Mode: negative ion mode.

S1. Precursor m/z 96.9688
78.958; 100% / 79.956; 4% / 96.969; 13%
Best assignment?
Ion formula probably CH2ClO3-. This scan alone may not settle the call. Retention 226 s. Energy setting: 57.
Annotated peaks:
96.969: CH2ClO3- (precursor)
78.958: CClO2- (H2O lost)

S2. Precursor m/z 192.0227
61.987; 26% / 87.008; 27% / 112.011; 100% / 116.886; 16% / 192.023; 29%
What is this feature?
Ion formula C6H7O7-; adduct and structure open. The selected precursor is its M+1 isotope peak. Retention 220 s. Energy setting: 57.

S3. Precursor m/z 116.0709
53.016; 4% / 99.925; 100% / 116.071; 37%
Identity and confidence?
Ion formula C5H10NO2-; adduct and structure open. This scan alone may not settle the call. The spectrum may be mixed. Retention 220 s. Energy setting: 57.

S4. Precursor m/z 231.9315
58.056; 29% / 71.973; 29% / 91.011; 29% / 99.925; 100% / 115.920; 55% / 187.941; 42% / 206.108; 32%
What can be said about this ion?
Reads as inorganic or metal-containing ion. Retention 225 s. Energy setting: 57.

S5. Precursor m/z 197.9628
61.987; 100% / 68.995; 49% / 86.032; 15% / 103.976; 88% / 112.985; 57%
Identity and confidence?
Likely salt cluster ion: C2NO5F3Na-. Retention 227 s. Energy setting: 57.

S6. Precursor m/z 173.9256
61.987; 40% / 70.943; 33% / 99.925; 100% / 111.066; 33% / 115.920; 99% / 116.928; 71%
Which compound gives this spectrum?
Reads as metal adduct ion. Retention 222 s. Energy setting: 57.

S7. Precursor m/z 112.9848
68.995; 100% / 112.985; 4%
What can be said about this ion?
Likely Trifluoroacetic acid, O=C(O)C(F)(F)F (C2HF3O2, [M-H]-). This scan alone may not settle the call. Retention 221 s. Energy setting: 57.
Annotated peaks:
112.985: C2F3O2- (precursor)
68.995: CF3- (CO2 lost)
Structure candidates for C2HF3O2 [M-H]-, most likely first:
Trifluoroacetic acid, O=C(O)C(F)(F)F: 0.77
other: 0.23

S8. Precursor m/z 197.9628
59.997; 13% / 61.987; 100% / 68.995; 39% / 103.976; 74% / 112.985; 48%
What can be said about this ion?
Likely salt cluster ion: C2NO5F3Na-. Retention 218 s. Energy setting: 57.

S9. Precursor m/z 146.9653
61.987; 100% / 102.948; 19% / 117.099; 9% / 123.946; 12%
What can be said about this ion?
Reads as inorganic or metal-containing ion. This scan alone may not settle the call. Retention 217 s. Energy setting: 57.

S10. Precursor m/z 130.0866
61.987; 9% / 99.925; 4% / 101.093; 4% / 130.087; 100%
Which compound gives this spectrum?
Ion formula probably C6H12NO2-. Retention 223 s. Energy setting: 57.

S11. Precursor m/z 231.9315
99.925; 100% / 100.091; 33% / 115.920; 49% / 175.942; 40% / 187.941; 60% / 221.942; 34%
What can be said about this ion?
Reads as inorganic or metal-containing ion. Retention 221 s. Energy setting: 57.

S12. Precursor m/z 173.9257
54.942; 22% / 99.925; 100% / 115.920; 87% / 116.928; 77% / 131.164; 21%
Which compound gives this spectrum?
Reads as metal adduct ion. Retention 217 s. Energy setting: 57.

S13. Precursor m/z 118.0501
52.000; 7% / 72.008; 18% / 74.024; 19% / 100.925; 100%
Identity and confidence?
Ion formula C4H8NO3-; adduct and structure open. The spectrum may be mixed. Retention 225 s. Energy setting: 57.

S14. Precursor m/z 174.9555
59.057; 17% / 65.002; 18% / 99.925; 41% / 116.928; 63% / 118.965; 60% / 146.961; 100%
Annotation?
Reads as inorganic or metal-containing ion. Retention 220 s. Energy setting: 57.

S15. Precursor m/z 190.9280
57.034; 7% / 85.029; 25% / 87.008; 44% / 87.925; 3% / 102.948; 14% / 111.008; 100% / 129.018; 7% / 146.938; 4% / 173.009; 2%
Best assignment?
Reads as inorganic or metal-containing ion. This scan alone may not settle the call. The spectrum may be mixed. Retention 225 s. Energy setting: 57.

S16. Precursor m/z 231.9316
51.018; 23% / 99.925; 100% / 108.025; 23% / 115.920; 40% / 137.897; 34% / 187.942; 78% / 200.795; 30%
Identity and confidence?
Reads as inorganic or metal-containing ion. Retention 216 s. Energy setting: 57.

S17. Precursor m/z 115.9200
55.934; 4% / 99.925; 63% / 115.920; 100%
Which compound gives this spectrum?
Reads as inorganic or metal-containing ion. This scan alone may not settle the call. Retention 220 s. Energy setting: 57.

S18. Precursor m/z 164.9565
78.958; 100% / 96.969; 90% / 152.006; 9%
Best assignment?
Ion formula probably C2H3ClNaO5-. This ion alone may not settle the call. Retention 222 s. Energy setting: 57.
Annotated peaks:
96.969: CH2ClO3- (CHNaO2 lost)
78.958: CClO2- (CH3NaO3 lost)

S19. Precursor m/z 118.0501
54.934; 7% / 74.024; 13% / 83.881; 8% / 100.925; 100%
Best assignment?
Ion formula probably C4H8NO3-. The spectrum may be mixed. Retention 221 s. Energy setting: 57.

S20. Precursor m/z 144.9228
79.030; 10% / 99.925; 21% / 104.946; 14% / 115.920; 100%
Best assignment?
Likely iron adduct ion: FeC2HO4-. This scan alone may not settle the call. Retention 221 s. Energy setting: 57.

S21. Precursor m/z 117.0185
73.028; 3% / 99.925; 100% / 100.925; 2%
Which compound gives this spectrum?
Ion formula C4H5O4-; adduct and structure open. The spectrum may be mixed. Retention 223 s. Energy setting: 57.

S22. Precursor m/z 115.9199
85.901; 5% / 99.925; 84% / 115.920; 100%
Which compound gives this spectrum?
Reads as inorganic or metal-containing ion. This scan alone may not settle the call. The spectrum may be mixed. Retention 224 s. Energy setting: 57.

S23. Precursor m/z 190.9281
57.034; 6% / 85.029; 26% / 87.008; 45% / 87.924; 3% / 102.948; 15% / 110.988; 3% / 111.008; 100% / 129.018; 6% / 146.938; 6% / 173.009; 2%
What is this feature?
Reads as inorganic or metal-containing ion. This scan alone may not settle the call. The spectrum may be mixed. Retention 221 s. Energy setting: 57.

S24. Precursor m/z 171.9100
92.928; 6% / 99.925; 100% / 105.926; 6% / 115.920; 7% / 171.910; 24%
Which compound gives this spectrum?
Reads as inorganic or metal-containing ion. Retention 218 s. Energy setting: 57.

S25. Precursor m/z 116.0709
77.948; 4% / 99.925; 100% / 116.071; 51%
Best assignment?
Ion formula C5H10NO2-; adduct and structure open. This scan alone may not settle the call. The spectrum may be mixed. Retention 224 s. Energy setting: 57.

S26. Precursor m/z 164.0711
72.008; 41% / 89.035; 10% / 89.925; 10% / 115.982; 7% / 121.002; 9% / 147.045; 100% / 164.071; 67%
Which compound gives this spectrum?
[M-H]- of C9H11NO2; best candidate, uncertain: Phenylalanine, NC(Cc1ccccc1)C(=O)O. Retention 224 s. Energy setting: 57.
Annotated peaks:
164.071: C9H10NO2- (precursor)
147.045: C9H7O2- (NH3 lost)
72.008: C2H2NO2- (C7H8 lost)
Structure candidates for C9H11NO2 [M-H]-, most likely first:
Phenylalanine, NC(Cc1ccccc1)C(=O)O: 0.52
other: 0.48

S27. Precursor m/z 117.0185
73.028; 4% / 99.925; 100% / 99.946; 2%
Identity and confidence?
Ion formula C4H5O4-; adduct and structure open. The spectrum may be mixed. Retention 228 s. Energy setting: 57.

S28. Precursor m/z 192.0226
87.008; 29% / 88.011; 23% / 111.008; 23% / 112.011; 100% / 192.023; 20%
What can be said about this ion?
Ion formula probably C6H7O7-. The selected precursor is its M+1 isotope peak. Retention 224 s. Energy setting: 57.

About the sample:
MS platform: Thermo Q Exactive HF hybrid Orbitrap
Run type: medium control
Dose: 20 µM
Material: bacterial growth medium
Medium: Brain Heart Infusion
Treatment: vehicle (DMSO)
This injection: factor: DMSO4
Project: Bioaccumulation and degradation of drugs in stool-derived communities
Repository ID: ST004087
